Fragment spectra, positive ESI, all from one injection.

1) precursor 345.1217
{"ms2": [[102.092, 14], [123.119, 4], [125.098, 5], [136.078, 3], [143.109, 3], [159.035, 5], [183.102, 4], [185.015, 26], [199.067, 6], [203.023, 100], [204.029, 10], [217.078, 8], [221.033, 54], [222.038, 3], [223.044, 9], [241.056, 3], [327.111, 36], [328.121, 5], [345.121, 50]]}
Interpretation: Neutral losses: H2O to 327.111. Low-mass fragments fit 102.092 C5H12NO+. Ranked ion formulas (unconfirmed): C14H22N2O6P+ 0.29. Retention time: 1.0 min.

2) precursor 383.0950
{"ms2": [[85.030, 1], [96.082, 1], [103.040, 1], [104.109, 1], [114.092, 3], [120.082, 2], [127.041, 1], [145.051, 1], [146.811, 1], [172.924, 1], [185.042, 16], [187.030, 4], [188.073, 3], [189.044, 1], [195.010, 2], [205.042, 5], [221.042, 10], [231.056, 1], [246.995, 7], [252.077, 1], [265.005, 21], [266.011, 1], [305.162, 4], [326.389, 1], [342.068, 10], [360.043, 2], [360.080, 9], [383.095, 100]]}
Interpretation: Ion formula C15H20NaO10+; adduct and structure open. This scan alone may not settle the call. Retention time: 1.1 min.

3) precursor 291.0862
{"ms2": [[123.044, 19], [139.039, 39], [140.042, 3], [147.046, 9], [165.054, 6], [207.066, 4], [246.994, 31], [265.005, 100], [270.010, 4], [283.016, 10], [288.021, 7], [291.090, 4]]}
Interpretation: [M+H]+ of C15H14O6, probably epicatechin, Oc1cc(O)c2c(c1)OC(c1ccc(O)c(O)c1)C(O)C2. Much of the strong signal is not assigned to this ion. Retention time: 1.0 min.

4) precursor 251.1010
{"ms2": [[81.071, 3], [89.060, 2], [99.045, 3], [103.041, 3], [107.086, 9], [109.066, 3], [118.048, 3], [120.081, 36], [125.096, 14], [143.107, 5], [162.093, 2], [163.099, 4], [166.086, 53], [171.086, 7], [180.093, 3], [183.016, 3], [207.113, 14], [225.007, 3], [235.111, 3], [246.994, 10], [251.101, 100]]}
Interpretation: Ion formula probably C10H16N2NaO4+. This scan alone may not settle the call. Retention time: 0.9 min.
Chance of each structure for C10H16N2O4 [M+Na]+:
- 3-(3,6-dioxo-5-propan-2-ylpiperazin-2-yl)propanoic acid, CC(C)C1NC(=O)C(CCC(=O)O)NC1=O (20%)
- something else (80%)
Assigned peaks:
- 107.086 C8H11+
- 120.081 C8H10N+
- 143.107 C8H15O2+
- 166.086 C9H12NO2+ loss of CH4NNaO2
- 251.101 precursor

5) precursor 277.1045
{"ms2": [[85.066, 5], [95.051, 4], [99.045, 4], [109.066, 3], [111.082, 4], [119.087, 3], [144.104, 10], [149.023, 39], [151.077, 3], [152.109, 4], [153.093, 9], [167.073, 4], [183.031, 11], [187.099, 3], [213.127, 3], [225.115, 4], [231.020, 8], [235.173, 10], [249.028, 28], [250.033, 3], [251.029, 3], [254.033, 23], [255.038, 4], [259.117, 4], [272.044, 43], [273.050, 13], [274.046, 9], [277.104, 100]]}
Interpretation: Ion formula probably C13H18NaO5+. This scan alone may not settle the call. Retention time: 1.0 min.

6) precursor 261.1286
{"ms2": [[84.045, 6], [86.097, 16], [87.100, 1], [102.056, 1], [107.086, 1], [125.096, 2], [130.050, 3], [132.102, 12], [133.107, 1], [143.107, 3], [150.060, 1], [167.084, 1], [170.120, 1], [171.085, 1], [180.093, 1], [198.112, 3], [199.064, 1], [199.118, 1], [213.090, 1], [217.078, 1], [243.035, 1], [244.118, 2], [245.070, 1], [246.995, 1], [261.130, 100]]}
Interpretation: Low-mass fragments fit 143.107 C8H15O2+, 132.102 C6H14NO2+, 130.050 C5H8NO3+, 107.086 C8H11+, 86.097 C5H12N+, 84.045 C4H6NO+. Retention time: 1.0 min.

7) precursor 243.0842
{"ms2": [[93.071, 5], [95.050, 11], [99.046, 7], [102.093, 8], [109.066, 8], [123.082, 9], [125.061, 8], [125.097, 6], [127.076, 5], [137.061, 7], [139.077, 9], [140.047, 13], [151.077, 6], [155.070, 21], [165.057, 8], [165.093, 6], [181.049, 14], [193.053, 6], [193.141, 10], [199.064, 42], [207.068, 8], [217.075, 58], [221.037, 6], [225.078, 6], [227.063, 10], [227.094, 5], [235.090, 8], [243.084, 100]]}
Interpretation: Ion formula C9H16NaO6+; adduct and structure open. This ion alone may not settle the call. Retention time: 1.1 min.

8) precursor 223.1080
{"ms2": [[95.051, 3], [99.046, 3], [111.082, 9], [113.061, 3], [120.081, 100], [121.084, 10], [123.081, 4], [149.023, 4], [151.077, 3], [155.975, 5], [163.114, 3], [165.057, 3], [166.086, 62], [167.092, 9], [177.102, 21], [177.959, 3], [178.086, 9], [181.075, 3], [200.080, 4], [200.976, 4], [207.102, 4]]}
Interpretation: Ion C11H15N2O3+, likely [M+H]+ of C11H14N2O3; structure open. This scan alone may not settle the call. Retention time: 1.1 min.
Assigned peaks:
- 120.081 C8H10N+
- 166.086 C9H12NO2+ loss of C2H3NO
- 177.102 C10H13N2O+ loss of CH2O2
- 178.086 C10H12NO2+ loss of CH3NO

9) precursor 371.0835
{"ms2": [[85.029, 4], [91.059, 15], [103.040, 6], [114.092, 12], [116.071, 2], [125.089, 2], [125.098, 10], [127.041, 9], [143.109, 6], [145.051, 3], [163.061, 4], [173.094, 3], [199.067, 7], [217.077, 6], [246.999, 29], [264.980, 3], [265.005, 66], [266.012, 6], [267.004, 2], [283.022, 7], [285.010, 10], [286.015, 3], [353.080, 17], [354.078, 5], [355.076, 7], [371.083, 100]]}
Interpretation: Low-mass fragments fit 114.092 C6H12NO+. Ranked ion formulas (unconfirmed): C13H15N4O9+ 0.22. Retention time: 1.1 min.

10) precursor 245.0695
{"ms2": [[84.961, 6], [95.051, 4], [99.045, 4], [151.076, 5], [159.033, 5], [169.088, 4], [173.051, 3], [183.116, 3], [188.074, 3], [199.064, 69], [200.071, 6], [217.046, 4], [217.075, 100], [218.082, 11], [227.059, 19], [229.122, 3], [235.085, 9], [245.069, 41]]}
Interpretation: Likely metal adduct ion. Retention time: 1.0 min.

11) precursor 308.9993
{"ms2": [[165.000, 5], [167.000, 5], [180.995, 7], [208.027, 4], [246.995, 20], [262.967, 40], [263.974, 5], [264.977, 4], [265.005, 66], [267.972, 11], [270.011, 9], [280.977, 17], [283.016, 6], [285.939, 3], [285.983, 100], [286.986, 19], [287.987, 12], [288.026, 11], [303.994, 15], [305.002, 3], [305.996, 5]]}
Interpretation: Likely iron adduct ion: FeC11H13N2O3S+. Retention time: 1.0 min.

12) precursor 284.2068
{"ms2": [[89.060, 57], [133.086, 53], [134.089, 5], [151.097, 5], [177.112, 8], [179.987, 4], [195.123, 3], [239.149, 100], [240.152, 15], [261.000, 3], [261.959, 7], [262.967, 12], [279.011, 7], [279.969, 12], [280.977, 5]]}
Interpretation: Ion C12H30NO6+, likely [M+NH4]+ of C12H26O6; structure open. This scan alone may not settle the call. Retention time: 1.1 min.
Assigned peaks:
- 89.060 C4H9O2+
- 133.086 C6H13O3+
- 151.097 C6H15O4+
- 239.149 C10H23O6+ loss of C2H7N

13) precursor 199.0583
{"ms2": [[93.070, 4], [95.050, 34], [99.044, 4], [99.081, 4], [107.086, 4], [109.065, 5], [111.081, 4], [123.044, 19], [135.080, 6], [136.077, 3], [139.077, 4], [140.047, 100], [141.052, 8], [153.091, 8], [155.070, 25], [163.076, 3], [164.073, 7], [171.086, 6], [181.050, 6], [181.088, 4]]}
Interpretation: Low-mass fragments fit 155.070 C8H11O3+, 123.044 C7H7O2+. Ranked ion formulas (unconfirmed): C7H12NaO5+ 0.10. Retention time: 1.0 min.

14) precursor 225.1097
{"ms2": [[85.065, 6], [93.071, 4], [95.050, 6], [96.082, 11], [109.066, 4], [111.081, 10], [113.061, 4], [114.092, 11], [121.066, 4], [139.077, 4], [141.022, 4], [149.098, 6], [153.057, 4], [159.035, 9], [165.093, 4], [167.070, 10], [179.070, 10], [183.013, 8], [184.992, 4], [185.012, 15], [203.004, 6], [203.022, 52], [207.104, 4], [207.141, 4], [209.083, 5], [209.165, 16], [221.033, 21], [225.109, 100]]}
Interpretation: Ion C10H18NaO4+, likely [M+Na]+ of C10H18O4; structure open. Retention time: 0.9 min.

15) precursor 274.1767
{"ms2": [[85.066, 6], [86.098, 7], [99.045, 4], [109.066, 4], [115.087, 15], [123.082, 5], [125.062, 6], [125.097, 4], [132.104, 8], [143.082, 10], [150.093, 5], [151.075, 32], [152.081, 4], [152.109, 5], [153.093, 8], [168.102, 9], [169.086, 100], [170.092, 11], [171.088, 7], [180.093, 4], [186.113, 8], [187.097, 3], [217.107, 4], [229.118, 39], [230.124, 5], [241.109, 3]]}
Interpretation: Ion C12H24N3O4+, likely [M+H]+ of C12H23N3O4; structure open. This scan alone may not settle the call. Retention time: 1.0 min.
Assigned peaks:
- 115.087 C5H11N2O+
- 143.082 C6H11N2O2+
- 151.075 C9H11O2+
- 168.102 C9H14NO2+
- 169.086 C9H13O3+
- 186.113 C9H16NO3+ loss of C3H8N2O
- 229.118 C10H17N2O4+ loss of C2H7N

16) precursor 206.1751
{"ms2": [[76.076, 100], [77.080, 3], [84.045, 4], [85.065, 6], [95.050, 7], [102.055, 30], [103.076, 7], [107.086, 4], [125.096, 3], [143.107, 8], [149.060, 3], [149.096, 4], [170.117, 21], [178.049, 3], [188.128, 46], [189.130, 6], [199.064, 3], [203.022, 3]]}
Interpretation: Ion formula probably C10H24NO3+. Retention time: 0.9 min.
Assigned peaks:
- 76.076 C3H10NO+
- 85.065 C5H9O+
- 95.050 C6H7O+
- 102.055 C4H8NO2+
- 103.076 C5H11O2+
- 107.086 C8H11+ loss of C2H13NO3
- 143.107 C8H15O2+ loss of C2H9NO

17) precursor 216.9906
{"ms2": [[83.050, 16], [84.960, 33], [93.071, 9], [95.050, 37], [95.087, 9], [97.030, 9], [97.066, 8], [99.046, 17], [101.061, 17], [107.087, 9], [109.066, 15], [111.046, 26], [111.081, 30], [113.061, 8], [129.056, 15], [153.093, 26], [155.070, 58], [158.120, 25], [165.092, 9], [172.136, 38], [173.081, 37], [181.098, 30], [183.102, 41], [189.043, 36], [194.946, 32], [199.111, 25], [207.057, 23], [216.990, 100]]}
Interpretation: No confident match or formula. Retention time: 1.0 min.

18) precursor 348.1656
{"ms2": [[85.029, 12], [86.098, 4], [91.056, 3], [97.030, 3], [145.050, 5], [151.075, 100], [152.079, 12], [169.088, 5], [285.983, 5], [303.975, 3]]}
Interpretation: [M+NH4]+ of C15H22O8; a weak lead is COc1cc(CCO)ccc1OC1OC(CO)C(O)C(O)C1O or something close to it. This scan alone may not settle the call. Retention time: 1.1 min.
Assigned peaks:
- 85.029 C4H5O2+
- 145.050 C6H9O4+
- 151.075 C9H11O2+

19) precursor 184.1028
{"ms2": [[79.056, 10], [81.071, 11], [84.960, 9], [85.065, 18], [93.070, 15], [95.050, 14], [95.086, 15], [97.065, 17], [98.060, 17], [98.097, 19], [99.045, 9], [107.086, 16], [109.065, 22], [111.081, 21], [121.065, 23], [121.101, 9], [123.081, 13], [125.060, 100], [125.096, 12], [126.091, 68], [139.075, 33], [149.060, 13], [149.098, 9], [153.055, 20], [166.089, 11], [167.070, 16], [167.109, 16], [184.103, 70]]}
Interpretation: Low-mass fragments fit 121.101 C9H13+, 107.086 C8H11+. Retention time: 1.0 min.

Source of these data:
Listed for the study as a whole: Homo sapiens, environmental samples
Acquired on: Orbitrap (Q-Exactive)
Preparation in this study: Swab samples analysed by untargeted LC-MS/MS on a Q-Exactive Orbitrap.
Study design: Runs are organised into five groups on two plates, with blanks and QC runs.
Run details: material: swab
